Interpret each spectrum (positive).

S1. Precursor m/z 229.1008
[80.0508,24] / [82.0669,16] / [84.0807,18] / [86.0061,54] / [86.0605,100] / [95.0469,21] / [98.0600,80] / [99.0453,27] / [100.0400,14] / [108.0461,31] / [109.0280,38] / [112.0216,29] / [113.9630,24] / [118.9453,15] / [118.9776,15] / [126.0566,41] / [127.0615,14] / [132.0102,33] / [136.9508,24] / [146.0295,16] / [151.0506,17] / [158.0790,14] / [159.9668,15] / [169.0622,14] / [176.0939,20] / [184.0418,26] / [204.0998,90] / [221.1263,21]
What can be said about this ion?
Neutral losses: C2H7N to 184.0418. Fragments with one fitting formula: 126.0566 C6H8NO2+, 100.0400 C4H6NO2+, 86.0605 C4H8NO+, 84.0807 C5H10N+, 82.0669 C5H8N+, 80.0508 C5H6N+. Possible markers: 84.0807 (lysine or pipecolate immonium). No confident formula. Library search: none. Retention 128 s.

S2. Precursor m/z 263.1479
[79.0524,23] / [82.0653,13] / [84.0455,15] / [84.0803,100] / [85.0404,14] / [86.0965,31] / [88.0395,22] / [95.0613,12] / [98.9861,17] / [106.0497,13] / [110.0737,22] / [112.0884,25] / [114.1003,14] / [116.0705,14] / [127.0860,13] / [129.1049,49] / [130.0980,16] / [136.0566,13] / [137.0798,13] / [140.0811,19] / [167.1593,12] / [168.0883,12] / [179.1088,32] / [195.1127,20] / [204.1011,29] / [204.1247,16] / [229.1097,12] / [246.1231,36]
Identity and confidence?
Neutral losses: NH3 to 246.1231. Fragments with one fitting formula: 116.0705 C5H10NO2+, 95.0613 C5H7N2+, 88.0395 C3H6NO2+, 86.0965 C5H12N+, 85.0404 C3H5N2O+, 84.0803 C5H10N+, 84.0455 C4H6NO+. Possible markers: 86.0965 (leucine or isoleucine immonium), 84.0803 (lysine or pipecolate immonium). No confident formula. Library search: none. Retention 132 s.

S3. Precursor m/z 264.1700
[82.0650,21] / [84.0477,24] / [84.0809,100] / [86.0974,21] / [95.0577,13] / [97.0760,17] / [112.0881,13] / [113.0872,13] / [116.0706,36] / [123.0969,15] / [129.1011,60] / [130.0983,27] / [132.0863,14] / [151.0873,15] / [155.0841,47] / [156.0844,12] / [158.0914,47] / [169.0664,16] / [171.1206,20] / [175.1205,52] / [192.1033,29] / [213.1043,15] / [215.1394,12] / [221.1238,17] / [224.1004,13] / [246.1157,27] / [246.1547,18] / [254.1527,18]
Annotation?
Fragments with one fitting formula: 116.0706 C5H10NO2+, 86.0974 C5H12N+, 84.0809 C5H10N+. Possible markers: 86.0974 (leucine or isoleucine immonium), 84.0809 (lysine or pipecolate immonium). No confident formula. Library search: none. Retention 133 s.

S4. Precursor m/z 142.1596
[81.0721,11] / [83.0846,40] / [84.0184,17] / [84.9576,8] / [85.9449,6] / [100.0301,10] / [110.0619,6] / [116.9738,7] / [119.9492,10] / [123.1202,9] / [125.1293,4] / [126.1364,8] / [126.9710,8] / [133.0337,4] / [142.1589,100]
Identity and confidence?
Ion formula probably C9H20N+. Retention 134 s.

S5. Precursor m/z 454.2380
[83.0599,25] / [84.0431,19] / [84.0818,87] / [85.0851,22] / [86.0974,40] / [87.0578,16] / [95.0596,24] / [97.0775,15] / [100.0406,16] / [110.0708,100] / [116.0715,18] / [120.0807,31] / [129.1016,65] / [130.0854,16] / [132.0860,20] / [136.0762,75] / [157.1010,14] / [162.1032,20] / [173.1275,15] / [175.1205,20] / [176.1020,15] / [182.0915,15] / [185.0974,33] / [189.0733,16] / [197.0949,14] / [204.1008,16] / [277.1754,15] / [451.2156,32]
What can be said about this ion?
Fragments with one fitting formula: 116.0715 C5H10NO2+, 100.0406 C4H6NO2+, 97.0775 C5H9N2+, 86.0974 C5H12N+, 84.0818 C5H10N+. Possible markers: 84.0818 (lysine or pipecolate immonium). Ranked ion formulas (unconfirmed): C22H36N3O5S+ (92% of fragment height). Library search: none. Retention 137 s.

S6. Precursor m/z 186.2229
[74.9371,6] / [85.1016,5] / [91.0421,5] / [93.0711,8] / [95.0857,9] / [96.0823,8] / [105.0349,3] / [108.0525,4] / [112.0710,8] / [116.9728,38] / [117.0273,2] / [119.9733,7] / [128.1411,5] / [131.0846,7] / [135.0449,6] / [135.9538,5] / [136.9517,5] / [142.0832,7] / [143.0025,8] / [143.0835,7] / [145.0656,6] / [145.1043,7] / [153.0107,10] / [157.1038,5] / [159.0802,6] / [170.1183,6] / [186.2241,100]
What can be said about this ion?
Fragments with one fitting formula: 85.1016 C6H13+. No confident formula. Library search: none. Retention 158 s.

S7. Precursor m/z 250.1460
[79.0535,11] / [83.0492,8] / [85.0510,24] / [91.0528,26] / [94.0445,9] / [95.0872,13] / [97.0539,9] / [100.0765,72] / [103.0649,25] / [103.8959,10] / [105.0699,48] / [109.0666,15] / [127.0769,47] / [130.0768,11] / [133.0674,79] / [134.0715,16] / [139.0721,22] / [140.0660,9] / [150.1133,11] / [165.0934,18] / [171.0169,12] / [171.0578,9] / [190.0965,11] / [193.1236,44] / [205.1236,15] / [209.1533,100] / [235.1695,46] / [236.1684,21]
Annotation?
Neutral losses: CH3NO to 205.1236. Fragments with one fitting formula: 109.0666 C7H9O+, 95.0872 C7H11+. No confident formula. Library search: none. Retention 164 s.

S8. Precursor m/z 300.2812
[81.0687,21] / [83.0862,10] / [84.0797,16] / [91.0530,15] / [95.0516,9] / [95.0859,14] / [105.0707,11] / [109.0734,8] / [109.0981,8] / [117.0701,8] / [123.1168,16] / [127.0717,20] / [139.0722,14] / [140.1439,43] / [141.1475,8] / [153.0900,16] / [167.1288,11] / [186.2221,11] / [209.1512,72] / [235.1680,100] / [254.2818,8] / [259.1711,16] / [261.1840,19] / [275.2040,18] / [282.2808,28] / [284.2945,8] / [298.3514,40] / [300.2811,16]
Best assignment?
Fragments with one fitting formula: 95.0859 C7H11+, 84.0797 C5H10N+, 83.0862 C6H11+. Possible markers: 84.0797 (lysine or pipecolate immonium). No confident formula. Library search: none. Retention 185 s.

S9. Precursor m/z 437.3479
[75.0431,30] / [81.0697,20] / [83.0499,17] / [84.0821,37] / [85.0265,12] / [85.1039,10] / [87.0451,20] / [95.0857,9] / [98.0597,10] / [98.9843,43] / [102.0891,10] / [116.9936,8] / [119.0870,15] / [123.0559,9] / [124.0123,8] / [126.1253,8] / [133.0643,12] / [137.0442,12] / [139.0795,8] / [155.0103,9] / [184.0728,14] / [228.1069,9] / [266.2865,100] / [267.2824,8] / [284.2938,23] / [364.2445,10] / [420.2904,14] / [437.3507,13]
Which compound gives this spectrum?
Fragments with one fitting formula: 87.0451 C4H7O2+, 84.0821 C5H10N+, 75.0431 C3H7O2+. Possible markers: 84.0821 (lysine or pipecolate immonium). No confident formula. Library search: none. Retention 189 s.

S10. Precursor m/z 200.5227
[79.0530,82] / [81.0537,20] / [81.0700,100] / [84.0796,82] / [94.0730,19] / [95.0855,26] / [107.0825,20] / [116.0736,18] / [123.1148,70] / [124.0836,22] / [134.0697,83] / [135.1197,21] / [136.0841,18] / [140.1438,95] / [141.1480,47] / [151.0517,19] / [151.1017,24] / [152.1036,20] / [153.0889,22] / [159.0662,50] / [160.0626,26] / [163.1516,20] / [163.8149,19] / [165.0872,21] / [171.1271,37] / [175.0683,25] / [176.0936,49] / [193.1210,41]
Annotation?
No confident formula. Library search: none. Retention 189 s.

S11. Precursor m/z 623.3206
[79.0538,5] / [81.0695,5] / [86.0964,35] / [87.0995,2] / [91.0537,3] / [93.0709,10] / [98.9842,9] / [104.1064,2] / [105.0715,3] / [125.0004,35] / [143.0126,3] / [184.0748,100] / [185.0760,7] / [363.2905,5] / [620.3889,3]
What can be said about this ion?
Fragments with one fitting formula: 93.0709 C7H9+, 86.0964 C5H12N+. No confident formula. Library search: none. Retention 192 s.

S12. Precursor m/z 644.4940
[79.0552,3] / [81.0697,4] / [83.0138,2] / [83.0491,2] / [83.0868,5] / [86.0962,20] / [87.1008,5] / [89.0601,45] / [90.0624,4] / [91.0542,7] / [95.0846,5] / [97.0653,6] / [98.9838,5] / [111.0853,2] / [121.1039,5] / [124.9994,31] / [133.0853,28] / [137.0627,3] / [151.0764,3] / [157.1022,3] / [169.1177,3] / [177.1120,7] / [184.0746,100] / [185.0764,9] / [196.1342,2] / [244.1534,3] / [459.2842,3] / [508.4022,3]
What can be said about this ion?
Fragments with one fitting formula: 89.0601 C4H9O2+, 86.0962 C5H12N+. Possible markers: 89.0601 (polyethylene glycol unit). No confident formula. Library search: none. Retention 197 s.

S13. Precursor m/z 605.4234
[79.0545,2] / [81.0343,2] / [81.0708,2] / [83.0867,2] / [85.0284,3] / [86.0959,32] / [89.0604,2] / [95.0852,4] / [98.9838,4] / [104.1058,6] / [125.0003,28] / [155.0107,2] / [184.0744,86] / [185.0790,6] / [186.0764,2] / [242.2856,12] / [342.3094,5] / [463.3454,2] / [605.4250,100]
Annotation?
Fragments with one fitting formula: 104.1058 C5H14NO+, 86.0959 C5H12N+. No confident formula. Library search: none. Retention 199 s.

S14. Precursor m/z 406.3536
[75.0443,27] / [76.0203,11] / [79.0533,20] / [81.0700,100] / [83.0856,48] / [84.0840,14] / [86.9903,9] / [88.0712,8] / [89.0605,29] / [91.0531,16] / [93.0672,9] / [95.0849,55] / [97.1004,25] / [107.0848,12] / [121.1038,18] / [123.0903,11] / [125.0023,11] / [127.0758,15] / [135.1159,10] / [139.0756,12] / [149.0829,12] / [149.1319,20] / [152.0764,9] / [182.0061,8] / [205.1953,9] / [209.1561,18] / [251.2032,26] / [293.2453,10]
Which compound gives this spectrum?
Ion formula probably C22H48NO5+. Another ion of the same compound would help confirm this. Retention 203 s.

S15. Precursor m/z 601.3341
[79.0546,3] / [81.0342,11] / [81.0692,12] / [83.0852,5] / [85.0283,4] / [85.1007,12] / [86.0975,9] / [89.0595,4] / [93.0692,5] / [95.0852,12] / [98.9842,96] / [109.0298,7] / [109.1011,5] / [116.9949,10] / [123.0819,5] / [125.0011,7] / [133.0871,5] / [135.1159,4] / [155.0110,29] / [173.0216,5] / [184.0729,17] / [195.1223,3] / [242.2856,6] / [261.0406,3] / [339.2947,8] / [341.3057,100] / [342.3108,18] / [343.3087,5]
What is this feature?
Probably LPI 18:0, C27H53O12P, as [M+H]+. Retention 204 s.

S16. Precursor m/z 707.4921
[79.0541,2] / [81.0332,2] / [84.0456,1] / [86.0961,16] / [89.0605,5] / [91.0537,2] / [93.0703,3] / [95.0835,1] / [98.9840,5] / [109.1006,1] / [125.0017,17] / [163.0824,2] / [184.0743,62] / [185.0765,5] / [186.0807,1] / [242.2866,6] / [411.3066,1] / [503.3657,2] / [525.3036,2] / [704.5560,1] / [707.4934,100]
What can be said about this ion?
Fragments with one fitting formula: 89.0605 C4H9O2+, 86.0961 C5H12N+. No confident formula. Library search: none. Retention 207 s.

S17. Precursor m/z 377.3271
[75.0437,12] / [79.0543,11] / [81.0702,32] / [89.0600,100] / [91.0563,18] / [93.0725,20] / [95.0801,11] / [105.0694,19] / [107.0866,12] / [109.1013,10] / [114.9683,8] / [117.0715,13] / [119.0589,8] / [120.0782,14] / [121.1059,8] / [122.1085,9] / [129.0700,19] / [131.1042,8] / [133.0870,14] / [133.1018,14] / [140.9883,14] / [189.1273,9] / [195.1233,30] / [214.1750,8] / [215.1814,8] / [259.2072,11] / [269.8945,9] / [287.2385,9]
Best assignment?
Fragments with one fitting formula: 133.1018 C10H13+, 107.0866 C8H11+, 89.0600 C4H9O2+, 75.0437 C3H7O2+. Possible markers: 89.0600 (polyethylene glycol unit). Ranked ion formulas (unconfirmed): C21H45O5+ (74% of fragment height). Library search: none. Retention 214 s.

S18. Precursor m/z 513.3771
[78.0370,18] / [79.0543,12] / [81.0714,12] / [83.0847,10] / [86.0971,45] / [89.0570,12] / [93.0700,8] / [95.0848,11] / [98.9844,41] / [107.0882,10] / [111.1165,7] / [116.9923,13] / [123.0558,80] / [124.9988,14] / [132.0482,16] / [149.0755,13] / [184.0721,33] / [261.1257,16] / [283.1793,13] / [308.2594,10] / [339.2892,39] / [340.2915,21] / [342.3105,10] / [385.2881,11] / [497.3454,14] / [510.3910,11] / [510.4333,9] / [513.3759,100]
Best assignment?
Fragments with one fitting formula: 111.1165 C8H15+, 86.0971 C5H12N+, 83.0847 C6H11+, 81.0714 C6H9+. No confident formula. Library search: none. Retention 216 s.

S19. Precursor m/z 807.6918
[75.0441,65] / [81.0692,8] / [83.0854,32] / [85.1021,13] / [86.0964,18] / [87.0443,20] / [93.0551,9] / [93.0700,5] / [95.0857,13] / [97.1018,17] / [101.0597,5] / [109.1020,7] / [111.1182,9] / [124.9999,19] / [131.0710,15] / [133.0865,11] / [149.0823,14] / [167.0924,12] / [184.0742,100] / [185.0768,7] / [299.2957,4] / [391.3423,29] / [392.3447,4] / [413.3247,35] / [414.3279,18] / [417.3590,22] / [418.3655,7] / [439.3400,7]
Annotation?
Fragments with one fitting formula: 111.1182 C8H15+, 97.1018 C7H13+, 93.0551 C3H9O3+, 87.0443 C4H7O2+, 86.0964 C5H12N+, 85.1021 C6H13+, 83.0854 C6H11+, 75.0441 C3H7O2+. No confident formula. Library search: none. Retention 225 s.

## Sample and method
Sample origin: Mus musculus
MS platform: maXis
Study: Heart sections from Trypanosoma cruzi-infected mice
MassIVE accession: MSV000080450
